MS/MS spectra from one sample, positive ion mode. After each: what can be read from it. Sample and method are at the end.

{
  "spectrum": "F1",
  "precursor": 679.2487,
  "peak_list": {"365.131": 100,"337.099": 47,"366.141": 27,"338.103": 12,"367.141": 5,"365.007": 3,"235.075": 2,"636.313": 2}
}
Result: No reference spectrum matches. Candidate ion formulas, none certain: C40H39O10+, score 0.27; C29H43O18+, score 0.10. Retention 1.6 min.

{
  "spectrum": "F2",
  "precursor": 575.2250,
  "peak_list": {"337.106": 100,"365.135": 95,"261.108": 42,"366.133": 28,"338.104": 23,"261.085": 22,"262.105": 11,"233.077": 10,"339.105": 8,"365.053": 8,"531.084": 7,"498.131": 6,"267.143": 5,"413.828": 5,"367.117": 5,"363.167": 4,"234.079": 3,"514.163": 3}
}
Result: C31H36NaO9+; most likely C31H36O9 as [M+Na]+. No structure assigned. A better scan would help confirm this. Retention 1.6 min.
Annotated peaks: 363.167 C16H27O9+ | 267.143 C11H23O7+ | 261.108 C13H18NaO4+ | 233.077 C11H14NaO4+

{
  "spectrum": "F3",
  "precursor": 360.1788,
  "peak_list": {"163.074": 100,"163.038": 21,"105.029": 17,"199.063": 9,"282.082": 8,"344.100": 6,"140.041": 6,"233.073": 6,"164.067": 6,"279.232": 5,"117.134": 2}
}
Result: [M+NH4]+ of C20H22O5; best candidate, uncertain: Di(propylene glycol) dibenzoate, CC(COCC(C)OC(=O)c1ccccc1)OC(=O)c1ccccc1. Retention 1.7 min.
Structure candidates for C20H22O5 [M+NH4]+, most likely first: Di(propylene glycol) dibenzoate, CC(COCC(C)OC(=O)c1ccccc1)OC(=O)c1ccccc1 (0.55) | not listed (0.45)
Annotated peaks: 163.074 C10H11O2+ | 163.038 C9H7O3+

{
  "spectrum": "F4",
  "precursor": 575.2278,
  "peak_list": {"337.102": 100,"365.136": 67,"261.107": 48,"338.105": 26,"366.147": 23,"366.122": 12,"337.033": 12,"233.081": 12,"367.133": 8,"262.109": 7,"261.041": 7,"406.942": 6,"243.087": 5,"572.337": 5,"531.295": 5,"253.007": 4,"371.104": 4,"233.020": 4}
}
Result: C31H36NaO9+; most likely C31H36O9 as [M+Na]+. No structure assigned. Retention 1.7 min.
Annotated peaks: 337.102 C18H18NaO5+ | 261.107 C13H18NaO4+ | 261.041 C13H9O6+

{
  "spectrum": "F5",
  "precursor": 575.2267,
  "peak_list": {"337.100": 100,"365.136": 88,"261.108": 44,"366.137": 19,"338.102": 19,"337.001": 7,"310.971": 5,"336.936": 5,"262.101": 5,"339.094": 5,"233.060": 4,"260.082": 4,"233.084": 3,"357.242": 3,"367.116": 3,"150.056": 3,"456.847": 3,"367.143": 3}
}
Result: C31H36NaO9+; most likely C31H36O9 as [M+Na]+. No structure assigned. Retention 1.7 min.

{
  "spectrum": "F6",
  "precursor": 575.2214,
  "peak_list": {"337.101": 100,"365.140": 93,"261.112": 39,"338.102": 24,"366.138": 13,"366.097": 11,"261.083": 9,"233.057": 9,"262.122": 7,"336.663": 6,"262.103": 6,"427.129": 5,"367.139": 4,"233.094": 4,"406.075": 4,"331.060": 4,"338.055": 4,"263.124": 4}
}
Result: C31H36NaO9+; most likely C31H36O9 as [M+Na]+. No structure assigned. Retention 1.8 min.
Annotated peaks: 365.140 C22H21O5+ | 337.101 C18H18NaO5+ | 233.057 C14H10NaO2+

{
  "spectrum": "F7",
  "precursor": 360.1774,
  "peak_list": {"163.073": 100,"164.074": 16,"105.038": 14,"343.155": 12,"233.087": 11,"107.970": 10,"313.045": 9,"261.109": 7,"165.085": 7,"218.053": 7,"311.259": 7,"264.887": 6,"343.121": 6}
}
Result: The ion is C20H26NO5+. A better scan would help confirm this. Some main peaks are unassigned, so the spectrum may be mixed. Retention 1.8 min.

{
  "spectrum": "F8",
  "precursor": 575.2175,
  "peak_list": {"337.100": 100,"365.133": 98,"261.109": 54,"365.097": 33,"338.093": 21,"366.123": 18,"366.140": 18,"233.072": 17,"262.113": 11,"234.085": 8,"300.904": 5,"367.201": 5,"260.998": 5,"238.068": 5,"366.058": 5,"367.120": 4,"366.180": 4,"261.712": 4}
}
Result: C31H36NaO9+; most likely C31H36O9 as [M+Na]+. No structure assigned. A better scan would help confirm this. Retention 1.8 min.
Annotated peaks: 367.120 C21H19O6+ | 365.133 C20H22NaO5+ | 365.097 C19H18NaO6+ | 260.998 C10H6NaO7+

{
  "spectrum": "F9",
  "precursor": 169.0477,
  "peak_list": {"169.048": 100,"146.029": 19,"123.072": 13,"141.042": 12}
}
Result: The ion is C8H9O4+. A better scan would help confirm this. Retention 1.8 min.

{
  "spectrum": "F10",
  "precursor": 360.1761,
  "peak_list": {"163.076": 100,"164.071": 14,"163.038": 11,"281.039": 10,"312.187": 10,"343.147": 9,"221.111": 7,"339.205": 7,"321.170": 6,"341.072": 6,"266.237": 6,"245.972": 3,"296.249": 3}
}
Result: Tentatively Di(propylene glycol) dibenzoate, CC(COCC(C)OC(=O)c1ccccc1)OC(=O)c1ccccc1 or a related isomer (C20H22O5, [M+NH4]+). A better scan would help confirm this. Retention 1.8 min.
Structure candidates for C20H22O5 [M+NH4]+, most likely first: Di(propylene glycol) dibenzoate, CC(COCC(C)OC(=O)c1ccccc1)OC(=O)c1ccccc1 (0.26) | 2-(2-benzoyloxypropoxy)propyl benzoate, CC(COC(=O)c1ccccc1)OCC(C)OC(=O)c1ccccc1 (0.09) | 2-(1-benzoyloxypropan-2-yloxy)propyl benzoate, CC(COC(=O)c1ccccc1)OC(C)COC(=O)c1ccccc1 (0.08) | 3-(3-benzoyloxypropoxy)propyl benzoate, O=C(OCCCOCCCOC(=O)c1ccccc1)c1ccccc1 (0.06) | not listed (0.51)
Annotated peaks: 321.170 C18H25O5+ | 164.071 C9H10NO2+ | 163.076 C10H11O2+ | 163.038 C9H7O3+

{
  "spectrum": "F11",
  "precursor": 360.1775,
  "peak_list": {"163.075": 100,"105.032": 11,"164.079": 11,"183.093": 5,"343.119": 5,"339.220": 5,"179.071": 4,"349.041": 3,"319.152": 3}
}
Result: [M+NH4]+ of C20H22O5; best candidate, uncertain: Di(propylene glycol) dibenzoate, CC(COCC(C)OC(=O)c1ccccc1)OC(=O)c1ccccc1. Likely class: Benzene and substituted derivatives. Retention 1.9 min.
Structure candidates for C20H22O5 [M+NH4]+, most likely first: Di(propylene glycol) dibenzoate, CC(COCC(C)OC(=O)c1ccccc1)OC(=O)c1ccccc1 (0.61) | 2-(2-benzoyloxypropoxy)propyl benzoate, CC(COC(=O)c1ccccc1)OCC(C)OC(=O)c1ccccc1 (0.14) | 2-(1-benzoyloxypropan-2-yloxy)propyl benzoate, CC(COC(=O)c1ccccc1)OC(C)COC(=O)c1ccccc1 (0.06) | 3-(3-benzoyloxypropoxy)propyl benzoate, O=C(OCCCOCCCOC(=O)c1ccccc1)c1ccccc1 (0.04) | not listed (0.15)
Annotated peaks: 179.071 C10H11O3+ | 163.075 C10H11O2+ | 105.032 C7H5O+

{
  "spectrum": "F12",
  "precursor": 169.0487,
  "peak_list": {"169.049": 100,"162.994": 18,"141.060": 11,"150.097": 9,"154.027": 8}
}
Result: The ion is C8H9O4+. A better scan would help confirm this. Retention 1.9 min.

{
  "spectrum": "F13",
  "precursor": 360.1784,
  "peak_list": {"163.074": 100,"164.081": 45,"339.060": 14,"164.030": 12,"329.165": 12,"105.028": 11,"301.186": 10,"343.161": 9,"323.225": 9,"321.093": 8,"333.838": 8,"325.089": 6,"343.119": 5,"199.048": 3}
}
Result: Tentatively Di(propylene glycol) dibenzoate, CC(COCC(C)OC(=O)c1ccccc1)OC(=O)c1ccccc1 or a related isomer (C20H22O5, [M+NH4]+). A better scan would help confirm this. Retention 1.9 min.
Structure candidates for C20H22O5 [M+NH4]+, most likely first: Di(propylene glycol) dibenzoate, CC(COCC(C)OC(=O)c1ccccc1)OC(=O)c1ccccc1 (0.26) | 2-(2-benzoyloxypropoxy)propyl benzoate, CC(COC(=O)c1ccccc1)OCC(C)OC(=O)c1ccccc1 (0.09) | 2-(1-benzoyloxypropan-2-yloxy)propyl benzoate, CC(COC(=O)c1ccccc1)OC(C)COC(=O)c1ccccc1 (0.08) | 3-(3-benzoyloxypropoxy)propyl benzoate, O=C(OCCCOCCCOC(=O)c1ccccc1)c1ccccc1 (0.06) | not listed (0.51)
Annotated peaks: 163.074 C10H11O2+

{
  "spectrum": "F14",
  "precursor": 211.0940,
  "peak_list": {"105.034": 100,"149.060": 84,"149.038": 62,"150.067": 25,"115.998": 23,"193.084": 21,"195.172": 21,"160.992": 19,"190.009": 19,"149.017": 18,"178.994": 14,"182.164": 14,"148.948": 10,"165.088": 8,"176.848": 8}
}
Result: [M+H]+ of C11H14O4, probably 2-(2-Hydroxyethoxy)ethyl benzoate, O=C(OCCOCCO)c1ccccc1. Likely class: Benzene and substituted derivatives. A better scan would help confirm this. Retention 2.0 min.
Structure candidates for C11H14O4 [M+H]+, most likely first: 2-(2-Hydroxyethoxy)ethyl benzoate, O=C(OCCOCCO)c1ccccc1 (0.71) | not listed (0.29)
Annotated peaks: 193.084 C11H13O3+ | 149.060 C9H9O2+ (piece *CCOC(=O)c1ccccc1) | 105.034 C7H5O+ benzoyl

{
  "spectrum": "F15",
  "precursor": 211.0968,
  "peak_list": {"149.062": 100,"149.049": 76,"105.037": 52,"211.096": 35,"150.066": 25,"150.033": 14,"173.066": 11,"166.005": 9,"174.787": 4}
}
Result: The ion is C11H15O4+. A better scan would help confirm this. Some main peaks are unassigned, so the spectrum may be mixed. Retention 2.0 min.

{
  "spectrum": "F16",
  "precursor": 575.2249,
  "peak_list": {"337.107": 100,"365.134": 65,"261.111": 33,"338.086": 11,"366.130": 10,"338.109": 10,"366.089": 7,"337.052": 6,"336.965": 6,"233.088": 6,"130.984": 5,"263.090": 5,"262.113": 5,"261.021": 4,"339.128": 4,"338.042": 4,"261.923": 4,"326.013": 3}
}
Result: C31H36NaO9+; most likely C31H36O9 as [M+Na]+. No structure assigned. A better scan would help confirm this. Retention 2.0 min.

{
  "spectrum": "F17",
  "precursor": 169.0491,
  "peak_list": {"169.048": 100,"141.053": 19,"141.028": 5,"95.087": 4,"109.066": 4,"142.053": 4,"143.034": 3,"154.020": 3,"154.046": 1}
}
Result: Tentatively 2,6-Dimethoxyquinone, COC1=CC(=O)C=C(OC)C1=O or a related isomer (C8H8O4, [M+H]+). A better scan would help confirm this. Retention 2.0 min.
Structure candidates for C8H8O4 [M+H]+, most likely first: 2,6-Dimethoxyquinone, COC1=CC(=O)C=C(OC)C1=O (0.39) | not listed (0.61)
Annotated peaks: 169.048 precursor | 143.034 C6H7O4+ | 141.053 C7H9O3+

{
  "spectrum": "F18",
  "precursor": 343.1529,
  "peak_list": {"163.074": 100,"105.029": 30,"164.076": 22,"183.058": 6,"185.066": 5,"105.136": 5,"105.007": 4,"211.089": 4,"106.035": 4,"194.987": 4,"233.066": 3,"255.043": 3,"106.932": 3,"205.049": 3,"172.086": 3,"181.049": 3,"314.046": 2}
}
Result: [M+H]+ of C20H22O5; best candidate, uncertain: Di(propylene glycol) dibenzoate, CC(COCC(C)OC(=O)c1ccccc1)OC(=O)c1ccccc1. A better scan would help confirm this. Retention 2.0 min.
Structure candidates for C20H22O5 [M+H]+, most likely first: Di(propylene glycol) dibenzoate, CC(COCC(C)OC(=O)c1ccccc1)OC(=O)c1ccccc1 (0.59) | 3-(3-benzoyloxypropoxy)propyl benzoate, O=C(OCCCOCCCOC(=O)c1ccccc1)c1ccccc1 (0.06) | 2-(2-benzoyloxypropoxy)propyl benzoate, CC(COC(=O)c1ccccc1)OCC(C)OC(=O)c1ccccc1 (0.05) | not listed (0.30)
Annotated peaks: 163.074 C10H11O2+

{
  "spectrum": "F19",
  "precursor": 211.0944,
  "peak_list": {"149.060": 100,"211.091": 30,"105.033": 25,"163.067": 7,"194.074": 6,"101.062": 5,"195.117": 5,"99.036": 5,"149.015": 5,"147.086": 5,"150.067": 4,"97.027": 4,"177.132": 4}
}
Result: [M+H]+ of C11H14O4, probably 2-(2-Hydroxyethoxy)ethyl benzoate, O=C(OCCOCCO)c1ccccc1. Likely class: Benzene and substituted derivatives. Retention 2.1 min.
Structure candidates for C11H14O4 [M+H]+, most likely first: 2-(2-Hydroxyethoxy)ethyl benzoate, O=C(OCCOCCO)c1ccccc1 (0.73) | not listed (0.27)
Annotated peaks: 149.060 C9H9O2+ (piece *CCOC(=O)c1ccccc1) | 105.033 C7H5O+ benzoyl | 97.027 C5H5O2+

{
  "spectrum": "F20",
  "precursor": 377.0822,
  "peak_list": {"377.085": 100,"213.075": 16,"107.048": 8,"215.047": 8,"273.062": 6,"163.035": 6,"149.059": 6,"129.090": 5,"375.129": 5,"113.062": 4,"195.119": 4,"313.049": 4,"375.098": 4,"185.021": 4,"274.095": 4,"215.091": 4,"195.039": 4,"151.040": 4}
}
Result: Tentative composition C16H18NaO9+. Retention 2.1 min.
Annotated peaks: 377.085 precursor | 313.049 C11H14NaO9+ | 273.062 C11H13O8+ | 195.039 C11H8NaO2+ | 185.021 C9H6NaO3+ | 163.035 C7H8NaO3+ | 151.040 C8H7O3+ | 129.090 C7H13O2+

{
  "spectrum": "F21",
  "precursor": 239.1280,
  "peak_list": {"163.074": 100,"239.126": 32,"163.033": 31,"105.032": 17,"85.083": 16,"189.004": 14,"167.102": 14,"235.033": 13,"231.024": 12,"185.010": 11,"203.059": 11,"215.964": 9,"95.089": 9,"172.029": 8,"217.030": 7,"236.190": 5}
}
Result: The ion is C13H19O4+. A better scan would help confirm this. Retention 2.1 min.

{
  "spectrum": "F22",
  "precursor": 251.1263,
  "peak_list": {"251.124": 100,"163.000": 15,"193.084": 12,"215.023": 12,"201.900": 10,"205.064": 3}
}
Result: Tentative composition C12H20NaO4+. This ion alone may not settle the call. Retention 2.2 min.

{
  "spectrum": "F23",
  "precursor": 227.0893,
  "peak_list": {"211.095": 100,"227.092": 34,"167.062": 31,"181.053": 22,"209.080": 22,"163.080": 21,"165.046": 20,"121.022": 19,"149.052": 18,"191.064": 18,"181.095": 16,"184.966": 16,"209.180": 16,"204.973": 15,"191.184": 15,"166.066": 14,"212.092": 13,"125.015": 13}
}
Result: Tentative composition C11H15O5+. A better scan would help confirm this. Some main peaks are unassigned, so the spectrum may be mixed. Retention 2.2 min.

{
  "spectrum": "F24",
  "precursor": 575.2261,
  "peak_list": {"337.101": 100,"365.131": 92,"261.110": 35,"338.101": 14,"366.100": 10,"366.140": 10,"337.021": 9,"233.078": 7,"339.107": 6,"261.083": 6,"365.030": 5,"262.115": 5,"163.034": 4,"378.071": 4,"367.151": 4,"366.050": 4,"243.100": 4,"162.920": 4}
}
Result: C31H36NaO9+; most likely C31H36O9 as [M+Na]+. No structure assigned. Retention 2.2 min.
Annotated peaks: 337.101 C18H18NaO5+

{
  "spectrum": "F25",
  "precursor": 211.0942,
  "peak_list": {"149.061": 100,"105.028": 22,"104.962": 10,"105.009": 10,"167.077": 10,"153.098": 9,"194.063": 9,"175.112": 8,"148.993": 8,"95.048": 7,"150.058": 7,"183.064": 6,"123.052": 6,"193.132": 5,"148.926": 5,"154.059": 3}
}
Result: [M+H]+ of C11H14O4; best candidate, uncertain: 2-(2-Hydroxyethoxy)ethyl benzoate, O=C(OCCOCCO)c1ccccc1. Likely class: Benzene and substituted derivatives. A better scan would help confirm this. Retention 2.2 min.
Structure candidates for C11H14O4 [M+H]+, most likely first: 2-(2-Hydroxyethoxy)ethyl benzoate, O=C(OCCOCCO)c1ccccc1 (0.66) | not listed (0.34)
Annotated peaks: 183.064 C9H11O4+ | 149.061 C9H9O2+ | 95.048 C6H7O+

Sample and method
Source given for the study: environmental samples
Mass spectrometer: maXis
Run details: setting: temperate forest facility; treatment: cadaver decomposition; material: soil swab near human cadaver; method: reverse phase C18, positive ESI, maXis II
Dataset: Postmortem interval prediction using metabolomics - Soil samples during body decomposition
